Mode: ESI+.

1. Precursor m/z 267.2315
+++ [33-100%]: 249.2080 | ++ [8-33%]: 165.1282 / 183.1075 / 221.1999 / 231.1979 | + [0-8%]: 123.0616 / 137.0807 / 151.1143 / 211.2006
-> The ion is C17H31O2+. This scan alone may not settle the call. Much of the strong signal is not assigned to this ion. Retention 20.0 min.

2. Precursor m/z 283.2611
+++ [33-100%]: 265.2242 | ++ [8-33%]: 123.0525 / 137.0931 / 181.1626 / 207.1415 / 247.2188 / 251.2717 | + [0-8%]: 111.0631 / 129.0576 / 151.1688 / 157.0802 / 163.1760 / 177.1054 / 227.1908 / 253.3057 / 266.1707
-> The ion is C18H35O2+. This scan alone may not settle the call. Much of the strong signal is not assigned to this ion. Retention 20.3 min.

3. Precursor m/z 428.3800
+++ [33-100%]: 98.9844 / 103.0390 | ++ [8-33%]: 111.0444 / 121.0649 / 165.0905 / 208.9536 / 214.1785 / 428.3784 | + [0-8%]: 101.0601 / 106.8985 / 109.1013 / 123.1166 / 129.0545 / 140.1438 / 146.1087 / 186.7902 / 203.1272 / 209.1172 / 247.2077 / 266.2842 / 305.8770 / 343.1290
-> Fragments with one fitting formula: 140.1438 C9H18N+, 123.1166 C9H15+, 109.1013 C8H13+, 103.0390 C4H7O3+. Retention 20.3 min.

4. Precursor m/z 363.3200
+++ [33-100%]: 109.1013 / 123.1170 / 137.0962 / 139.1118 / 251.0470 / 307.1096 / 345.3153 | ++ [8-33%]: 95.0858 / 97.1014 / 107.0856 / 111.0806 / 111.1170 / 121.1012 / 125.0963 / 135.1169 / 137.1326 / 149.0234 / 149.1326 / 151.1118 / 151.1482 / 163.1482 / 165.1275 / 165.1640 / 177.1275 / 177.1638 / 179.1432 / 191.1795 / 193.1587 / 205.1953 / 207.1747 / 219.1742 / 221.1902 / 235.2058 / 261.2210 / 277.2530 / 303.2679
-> Fragments with one fitting formula: 163.1482 C12H19+, 151.1482 C11H19+, 149.1326 C11H17+, 137.1326 C10H17+, 135.1169 C10H15+, 123.1170 C9H15+, 121.1012 C9H13+, 111.1170 C8H15+, 109.1013 C8H13+, 107.0856 C8H11+, 97.1014 C7H13+, 95.0858 C7H11+. Retention 20.5 min.

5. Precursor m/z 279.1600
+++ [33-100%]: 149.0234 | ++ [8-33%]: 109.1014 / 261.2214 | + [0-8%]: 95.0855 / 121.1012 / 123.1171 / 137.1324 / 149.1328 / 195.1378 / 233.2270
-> C16H23O4+; most likely C16H22O4 as [M+H]+. No structure assigned. Likely class: Benzene and substituted derivatives. Estimated probability 0.97. Retention 20.5 min.
Ranked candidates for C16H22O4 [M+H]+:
  Dibutyl phthalate, CCCCOC(=O)c1ccccc1C(=O)OCCCC, p=0.20
  Diisobutyl phthalate, CC(C)COC(=O)c1ccccc1C(=O)OCC(C)C, p=0.11
  MEHP, CCCCC(CC)COC(=O)c1ccccc1C(=O)O, p=0.06
  Octyl hydrogen phthalate, CCCCCCCCOC(=O)c1ccccc1C(=O)O, p=0.04
  none of these, p=0.59
Assigned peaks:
  m/z 95.0855 C7H11+
  m/z 109.1014 C8H13+
  m/z 121.1012 C9H13+
  m/z 123.1171 C9H15+
  m/z 137.1324 C10H17+
  m/z 149.0234 C8H5O3+
  m/z 149.1328 C11H17+
  m/z 195.1378 C12H19O2+

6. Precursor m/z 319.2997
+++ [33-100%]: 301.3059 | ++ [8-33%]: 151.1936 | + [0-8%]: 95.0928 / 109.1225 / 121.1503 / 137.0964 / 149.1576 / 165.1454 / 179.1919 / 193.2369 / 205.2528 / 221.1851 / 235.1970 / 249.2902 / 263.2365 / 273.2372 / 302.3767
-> The ion is C22H39O+. This scan alone may not settle the call. Much of the strong signal is not assigned to this ion. Retention 20.8 min.

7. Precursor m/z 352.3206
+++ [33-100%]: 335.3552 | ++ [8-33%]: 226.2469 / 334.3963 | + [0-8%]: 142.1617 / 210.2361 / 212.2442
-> The ion is C22H42NO2+. This scan alone may not settle the call. Much of the strong signal is not assigned to this ion. Retention 20.8 min.

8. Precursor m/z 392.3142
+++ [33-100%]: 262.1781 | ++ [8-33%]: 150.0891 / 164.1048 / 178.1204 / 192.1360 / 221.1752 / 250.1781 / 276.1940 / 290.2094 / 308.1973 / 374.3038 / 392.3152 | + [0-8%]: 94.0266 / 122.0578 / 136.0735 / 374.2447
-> Precursor loses H2O to 374.3038. Formula candidates: C22H43NNaO3+, score 0.11. Retention 20.8 min.

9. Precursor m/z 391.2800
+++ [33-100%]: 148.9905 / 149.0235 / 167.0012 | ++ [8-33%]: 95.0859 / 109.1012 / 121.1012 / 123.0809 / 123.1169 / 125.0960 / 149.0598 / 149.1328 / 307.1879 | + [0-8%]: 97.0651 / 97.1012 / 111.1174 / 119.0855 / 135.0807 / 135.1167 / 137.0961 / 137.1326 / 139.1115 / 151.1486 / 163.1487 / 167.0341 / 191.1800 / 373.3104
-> Fragments with one fitting formula: 163.1487 C12H19+, 151.1486 C11H19+, 149.1328 C11H17+, 137.1326 C10H17+, 135.1167 C10H15+, 123.1169 C9H15+, 121.1012 C9H13+, 109.1012 C8H13+, 97.1012 C7H13+, 95.0859 C7H11+. Retention 20.9 min.

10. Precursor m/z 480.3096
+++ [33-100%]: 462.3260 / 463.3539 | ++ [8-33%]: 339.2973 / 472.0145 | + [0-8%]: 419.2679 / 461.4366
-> The ion is C23H47NO7P+. This scan alone may not settle the call. Much of the strong signal is not assigned to this ion. Retention 21.1 min.

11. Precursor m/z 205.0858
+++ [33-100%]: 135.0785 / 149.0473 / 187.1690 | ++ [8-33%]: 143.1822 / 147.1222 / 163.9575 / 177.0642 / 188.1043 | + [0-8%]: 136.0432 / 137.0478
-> The ion is C12H13O3+. This scan alone may not settle the call. Much of the strong signal is not assigned to this ion. Retention 21.1 min.

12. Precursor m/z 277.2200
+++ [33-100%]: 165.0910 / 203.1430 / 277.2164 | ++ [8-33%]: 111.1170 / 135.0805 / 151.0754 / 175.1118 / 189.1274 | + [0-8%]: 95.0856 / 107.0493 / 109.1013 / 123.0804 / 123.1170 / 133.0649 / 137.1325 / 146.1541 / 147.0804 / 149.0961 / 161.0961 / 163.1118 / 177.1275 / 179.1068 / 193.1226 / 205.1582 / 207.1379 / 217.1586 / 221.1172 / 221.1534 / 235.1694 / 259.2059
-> No confident match or formula. Retention 21.2 min.

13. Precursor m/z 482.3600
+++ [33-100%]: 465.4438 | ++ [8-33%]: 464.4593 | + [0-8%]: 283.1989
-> The ion is C24H53NO6P+. This scan alone may not settle the call. Much of the strong signal is not assigned to this ion. Retention 21.5 min.

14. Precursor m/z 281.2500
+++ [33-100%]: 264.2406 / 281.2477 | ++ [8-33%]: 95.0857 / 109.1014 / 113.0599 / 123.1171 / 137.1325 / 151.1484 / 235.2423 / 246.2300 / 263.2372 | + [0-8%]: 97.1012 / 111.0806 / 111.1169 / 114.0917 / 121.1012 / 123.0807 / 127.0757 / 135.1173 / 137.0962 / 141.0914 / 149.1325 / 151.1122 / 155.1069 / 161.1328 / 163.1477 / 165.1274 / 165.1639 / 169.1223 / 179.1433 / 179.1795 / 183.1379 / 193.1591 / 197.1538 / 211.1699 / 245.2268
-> The ion is C18H33O2+. Estimated probability 1.00. Retention 21.5 min.
Assigned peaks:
  m/z 95.0857 C7H11+
  m/z 97.1012 C7H13+
  m/z 109.1014 C8H13+
  m/z 111.0806 C7H11O+
  m/z 111.1169 C8H15+
  m/z 113.0599 C6H9O2+
  m/z 121.1012 C9H13+
  m/z 123.0807 C8H11O+
  m/z 123.1171 C9H15+
  m/z 127.0757 C7H11O2+
  m/z 135.1173 C10H15+
  m/z 137.0962 C9H13O+
  m/z 137.1325 C10H17+
  m/z 141.0914 C8H13O2+
  m/z 149.1325 C11H17+
  m/z 151.1122 C10H15O+
  m/z 151.1484 C11H19+
  m/z 155.1069 C9H15O2+
  m/z 163.1477 C12H19+
  m/z 165.1274 C11H17O+
  m/z 165.1639 C12H21+
  m/z 169.1223 C10H17O2+
  m/z 179.1433 C12H19O+
  m/z 179.1795 C13H23+
  m/z 183.1379 C11H19O2+
  m/z 193.1591 C13H21O+
  m/z 197.1538 C12H21O2+
  m/z 211.1699 C13H23O2+
  m/z 235.2423 C17H31+
  m/z 245.2268 C18H29+
  m/z 263.2372 C18H31O+
  m/z 281.2477 precursor

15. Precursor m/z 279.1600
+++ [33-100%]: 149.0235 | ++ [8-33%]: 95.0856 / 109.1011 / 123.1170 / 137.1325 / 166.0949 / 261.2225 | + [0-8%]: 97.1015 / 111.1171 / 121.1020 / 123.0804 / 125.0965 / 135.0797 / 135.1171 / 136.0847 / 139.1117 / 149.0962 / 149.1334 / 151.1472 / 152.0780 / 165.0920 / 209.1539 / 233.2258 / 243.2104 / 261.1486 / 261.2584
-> C16H23O4+; most likely C16H22O4 as [M+H]+. No structure assigned. Likely class: Benzene and substituted derivatives. Estimated probability 0.95. Retention 21.6 min.
Ranked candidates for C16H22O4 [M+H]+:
  Dibutyl phthalate, CCCCOC(=O)c1ccccc1C(=O)OCCCC, p=0.20
  Diisobutyl phthalate, CC(C)COC(=O)c1ccccc1C(=O)OCC(C)C, p=0.11
  MEHP, CCCCC(CC)COC(=O)c1ccccc1C(=O)O, p=0.06
  Octyl hydrogen phthalate, CCCCCCCCOC(=O)c1ccccc1C(=O)O, p=0.04
  none of these, p=0.59
Assigned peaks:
  m/z 95.0856 C7H11+
  m/z 97.1015 C7H13+
  m/z 109.1011 C8H13+
  m/z 111.1171 C8H15+
  m/z 121.1020 C9H13+
  m/z 123.0804 C8H11O+
  m/z 123.1170 C9H15+
  m/z 125.0965 C8H13O+
  m/z 135.0797 C9H11O+
  m/z 135.1171 C10H15+
  m/z 137.1325 C10H17+
  m/z 139.1117 C9H15O+
  m/z 149.0235 C8H5O3+
  m/z 149.0962 C10H13O+
  m/z 149.1334 C11H17+
  m/z 151.1472 C11H19+
  m/z 165.0920 C10H13O2+
  m/z 209.1539 C13H21O2+
  m/z 261.1486 C16H21O3+

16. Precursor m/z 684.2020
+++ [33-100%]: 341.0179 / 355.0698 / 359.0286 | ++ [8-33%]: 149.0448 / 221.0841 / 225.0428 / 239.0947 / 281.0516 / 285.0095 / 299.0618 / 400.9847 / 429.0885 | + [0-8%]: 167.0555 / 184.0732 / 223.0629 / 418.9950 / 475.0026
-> Reads as siloxane background ion. Estimated probability 0.95. Retention 21.7 min.

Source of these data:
Source: Homo sapiens
Instrument: LTQ Orbitrap Velos
Preparation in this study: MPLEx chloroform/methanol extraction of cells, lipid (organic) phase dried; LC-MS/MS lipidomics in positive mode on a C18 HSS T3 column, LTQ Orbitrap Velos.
Treatment: icMERS-CoV infection
Time: 24 h
Material: primary lung fibroblasts
Method: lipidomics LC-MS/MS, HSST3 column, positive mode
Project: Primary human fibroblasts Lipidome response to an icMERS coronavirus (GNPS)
